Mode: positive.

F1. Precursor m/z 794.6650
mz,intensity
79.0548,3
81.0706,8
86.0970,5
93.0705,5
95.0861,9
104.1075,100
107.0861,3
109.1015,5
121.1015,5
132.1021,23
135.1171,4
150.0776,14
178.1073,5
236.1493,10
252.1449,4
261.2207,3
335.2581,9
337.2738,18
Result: By mass alone: 150.0776 C6H8N5+, 132.1021 C6H14NO2+, 109.1015 C8H13+, 104.1075 C5H14NO+, 95.0861 C7H11+, 93.0705 C7H9+, 81.0706 C6H9+. Possible markers: 104.1075 (choline). No confident formula. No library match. It comes off at 8.0 min.

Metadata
Instrument: Q Exactive
Study design: Coastal seawater samples from Algoa Bay, South Africa, collected in 2019, were extracted and profiled by untargeted LC-MS/MS to characterise dissolved organic matter. Runs include DOM samples, Green and Salty sample groups, blanks and pooled QCs.
Sample: run type: blank
Study: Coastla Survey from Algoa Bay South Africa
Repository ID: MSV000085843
